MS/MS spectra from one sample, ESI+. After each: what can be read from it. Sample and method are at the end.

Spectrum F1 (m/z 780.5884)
(294.3157,0.02);(307.3009,0.02);(364.2595,0.05) C18H39NO4P+;(389.3062,0.54) C25H41O3+;
(390.2784,0.02);(391.3222,0.04);(392.2935,0.28);(417.3378,0.12);
(466.3336,0.01);(512.3163,0.05);(639.5734,0.24) C43H75O3+;(762.5779,0.03) C45H81NO6P+ (H2O lost);
(778.1064,0.01);(780.5914,1.00) C45H83NO7P+ precursor
Tentatively the lipid PE O-40:5 (C45H82NO7P, [M+H]+). Confidence 0.52. RT 7.7 min.

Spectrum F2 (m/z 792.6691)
(252.2677,0.02) C17H34N+;(264.2678,0.16) C18H34N+;(282.2788,0.02) C18H36NO+;(366.3721,0.01);
(444.3310,0.01) C24H46NO6+;(600.6063,0.02) C41H78NO+;(612.6066,0.16) C42H78NO+;(614.6210,0.05) C42H80NO+;
(630.6171,0.08) C42H80NO2+;(790.1381,0.02);(792.6686,1.00) C48H90NO7+ precursor
Ion formula probably C48H90NO7+. Confidence 0.81. RT 7.9 min.

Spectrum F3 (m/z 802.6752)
(184.0721,0.06);(284.2938,0.03);(356.3523,0.03);(604.6004,0.05) C40H78NO2+;
(622.6115,0.54) C40H80NO3+;(640.6218,1.00) C40H82NO4+;(784.6619,0.02);(802.6715,0.60) C46H92NO9+ precursor
Likely the lipid HexCer 40:0;O3 (C46H91NO9, [M+H]+). Confidence 0.80. RT 7.9 min.

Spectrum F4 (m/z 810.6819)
(252.2679,0.04);(264.2675,0.15) C18H34N+;(282.2784,0.05) C18H36NO+;(600.6067,0.06) C41H78NO+;
(612.6057,0.24) C42H78NO+;(614.6216,0.07) C42H80NO+;(630.6156,0.54) C42H80NO2+;(648.6276,0.14) C42H82NO3+;
(790.1403,0.02);(792.6683,1.00) C48H90NO7+ (H2O lost);(794.5189,0.03);(810.6793,0.19) C48H92NO8+ precursor
Tentatively the lipid HexCer 42:2;O2 (C48H91NO8, [M+H]+). Confidence 0.55. RT 7.9 min.

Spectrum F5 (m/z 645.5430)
(133.1021,0.01);(143.0860,0.01);(171.1154,0.01);(175.1483,0.01);
(185.1309,0.01);(187.1443,0.01);(189.1267,0.01);(189.1611,0.01);
(203.1787,0.02) C15H23+;(243.2029,0.01);(245.2250,0.01);(259.2404,0.01) C19H31+;
(264.2688,0.03);(265.2676,0.02);(269.2252,0.05) C20H29+;(278.2829,0.01);
(279.2863,0.01);(282.2794,0.01);(283.2811,0.01);(287.2357,0.11) C20H31O+;
(341.3038,0.22) C21H41O3+;(361.2706,0.03) C23H37O3+;(627.5336,0.08) C41H71O4+ (H2O lost);(627.6188,0.02);
(627.6473,0.01);(645.5432,1.00) C41H73O5+ precursor
Ion formula probably C41H73O5+. RT 8.1 min.

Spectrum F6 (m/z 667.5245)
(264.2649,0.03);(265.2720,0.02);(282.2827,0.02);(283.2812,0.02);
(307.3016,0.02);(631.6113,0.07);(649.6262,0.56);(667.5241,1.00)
The ion is C41H72NaO5+. Another ion of the same compound would help confirm this. RT 8.1 min.

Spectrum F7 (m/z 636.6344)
(250.2569,0.02);(252.2688,0.09) C17H34N+;(264.2691,0.36) C18H34N+;(282.2748,0.10);
(600.6053,0.13) C41H78NO+ (2 H2O lost);(600.6392,0.04);(601.5424,0.03);(618.6180,1.00) C41H80NO2+ (H2O lost);
(619.6250,0.05);(636.6259,0.55) C41H82NO3+ precursor
Tentatively the lipid Cer 41:1;O2 (C41H81NO3, [M+H]+). Confidence 0.55. RT 8.2 min.

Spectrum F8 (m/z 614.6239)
(264.2677,0.81) C18H34N+;(313.2737,0.06);(327.2885,0.02);(341.3056,0.06);
(579.5367,0.16);(614.6226,1.00) C42H80NO+ precursor
Ion formula probably C42H80NO+. Another ion of the same compound would help confirm this. Confidence 0.79. RT 8.4 min.

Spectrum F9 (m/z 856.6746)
(184.0730,0.10) C5H15NO4P+;(658.6514,0.01);(676.6595,0.15) C44H86NO3+;(694.6696,0.30) C44H88NO4+;
(838.7023,0.01);(853.9510,0.01);(856.6824,1.00) C49H95NO8P+ precursor
C49H95NO8P+; most likely C49H94NO8P as [M+H]+. No structure assigned. Confidence 0.73. RT 8.5 min.

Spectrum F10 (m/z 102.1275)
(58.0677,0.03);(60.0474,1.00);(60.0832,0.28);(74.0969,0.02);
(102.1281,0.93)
Ion formula probably C6H16N+. RT 8.6 min.

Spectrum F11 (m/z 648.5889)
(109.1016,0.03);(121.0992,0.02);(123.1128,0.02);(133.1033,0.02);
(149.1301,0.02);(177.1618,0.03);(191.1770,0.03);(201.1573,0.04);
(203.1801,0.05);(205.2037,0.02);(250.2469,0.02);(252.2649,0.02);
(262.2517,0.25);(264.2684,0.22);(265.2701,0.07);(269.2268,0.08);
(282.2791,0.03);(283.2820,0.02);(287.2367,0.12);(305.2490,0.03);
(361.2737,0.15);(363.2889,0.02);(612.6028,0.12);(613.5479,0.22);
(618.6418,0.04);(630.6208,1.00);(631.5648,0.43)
Ion formula probably C41H78NO4+. This scan alone may not settle the call. RT 8.6 min.

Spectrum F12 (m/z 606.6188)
(266.2832,0.20) C18H36N+;(284.2953,0.03) C18H38NO+;(340.3582,0.09) C22H46NO+;(588.6019,0.22);
(604.6904,0.01);(606.6182,1.00) C40H80NO2+ precursor
The ion is C40H80NO2+. Confidence 1.00. RT 8.6 min.
Possible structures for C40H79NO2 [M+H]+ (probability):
  N-[(E,2S,3R)-3-hydroxyoctadec-4-en-2-yl]docosanamide, CCCCCCCCCCCCCC=CC(O)C(C)NC(=O)CCCCCCCCCCCCCCCCCCCCC, p=43%
  CCCCCCCCCCCCCC=CC(O)CCNC(=O)CCCCCCCCCCCCCCCCCCCCC (in silico), p=3%
  CCCCCCCCCCCCCC=CCC(CO)NC(=O)CCCCCCCCCCCCCCCCCCCCC (in silico), p=3%
  other, p=51%

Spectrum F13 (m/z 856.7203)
(184.0730,0.10) C9H12O4+•;(264.2680,0.09) C18H34N+;(646.6490,0.05) C43H84NO2+;(658.6487,0.29) C44H84NO2+;
(660.6645,0.03);(676.6602,0.37) C44H86NO3+;(694.6680,0.05) C44H88NO4+;(838.7145,1.00) C50H96NO8+ (H2O lost);
(844.6791,0.04);(845.6823,0.06);(846.6887,0.03)
Tentatively the lipid HexCer 44:1;O3 (C50H97NO9, [M+H]+). Confidence 0.50. RT 8.7 min.

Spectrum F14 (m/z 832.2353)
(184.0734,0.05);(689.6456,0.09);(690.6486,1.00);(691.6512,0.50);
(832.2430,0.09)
Reads as siloxane background ion. This scan alone may not settle the call. Confidence 0.93. RT 9.0 min.

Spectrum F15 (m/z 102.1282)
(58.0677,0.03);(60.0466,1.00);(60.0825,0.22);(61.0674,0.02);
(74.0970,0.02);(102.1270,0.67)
Ion formula probably C6H16N+. Some main peaks are unassigned, so the spectrum may be mixed. RT 9.1 min.

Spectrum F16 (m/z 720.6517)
(184.0711,0.09);(337.2711,0.07) C21H37O3+;(339.2887,0.11) C21H39O3+;(339.3090,0.02);
(341.3044,0.05) C21H41O3+;(347.3426,0.04);(395.3671,0.02);(421.3679,0.08) C27H49O3+;
(423.3673,0.04);(423.3941,0.09);(579.5244,0.12);(605.5484,1.00) C39H73O4+;
(685.6163,0.55) C45H81O4+ (H2O + NH3 lost);(703.5164,0.04);(703.6090,0.05);(703.6337,0.08)
Ion formula probably C45H86NO5+. RT 9.1 min.

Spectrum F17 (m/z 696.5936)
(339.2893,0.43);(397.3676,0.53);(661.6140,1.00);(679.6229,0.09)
Ion formula probably C45H78NO4+. This scan alone may not settle the call. RT 9.3 min.

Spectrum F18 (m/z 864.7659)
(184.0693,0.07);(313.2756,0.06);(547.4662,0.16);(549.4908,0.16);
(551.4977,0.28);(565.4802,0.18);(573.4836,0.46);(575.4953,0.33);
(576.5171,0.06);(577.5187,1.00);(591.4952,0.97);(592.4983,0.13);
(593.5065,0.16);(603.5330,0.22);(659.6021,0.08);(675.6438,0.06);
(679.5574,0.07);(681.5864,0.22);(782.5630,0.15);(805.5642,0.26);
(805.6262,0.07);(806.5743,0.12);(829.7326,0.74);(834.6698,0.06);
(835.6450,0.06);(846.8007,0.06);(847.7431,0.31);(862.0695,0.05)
Ion formula probably C53H102NO7+. This scan alone may not settle the call. RT 9.3 min.

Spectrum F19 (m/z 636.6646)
(268.3005,0.16) C18H38N+;(286.3083,0.03) C18H40NO+;(301.1432,0.01);(368.3848,0.04);
(521.4493,0.01);(601.5163,0.01);(618.5784,0.01);(618.6548,0.20) C42H84NO+ (H2O lost);
(619.6314,0.02);(619.6550,0.01);(634.6747,0.01);(636.6646,1.00) C42H86NO2+ precursor
[M+H]+ of C42H85NO2; a weak lead is N-[(2S,3R)-3-hydroxyoctadecan-2-yl]tetracosanamide, CCCCCCCCCCCCCCCCCCCCCCCC(=O)NC(C)C(O)CCCCCCCCCCCCCCC or something close to it. Confidence 0.53. RT 9.4 min.
Possible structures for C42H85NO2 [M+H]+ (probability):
  N-[(2S,3R)-3-hydroxyoctadecan-2-yl]tetracosanamide, CCCCCCCCCCCCCCCCCCCCCCCC(=O)NC(C)C(O)CCCCCCCCCCCCCCC, p=53%
  N-(1-hydroxyoctadecan-2-yl)tetracosanamide, CCCCCCCCCCCCCCCCCCCCCCCC(=O)NC(CO)CCCCCCCCCCCCCCCC, p=5%
  other, p=42%

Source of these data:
Organism or sample type: Mus musculus
Study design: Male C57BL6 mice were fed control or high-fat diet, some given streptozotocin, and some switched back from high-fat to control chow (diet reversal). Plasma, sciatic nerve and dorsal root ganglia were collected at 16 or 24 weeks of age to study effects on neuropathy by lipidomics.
Sample metadata: strain: C57BL/6; time: 24 weeks of age; treatment: high-fat diet, diet reversed to control; material: sciatic nerve
Data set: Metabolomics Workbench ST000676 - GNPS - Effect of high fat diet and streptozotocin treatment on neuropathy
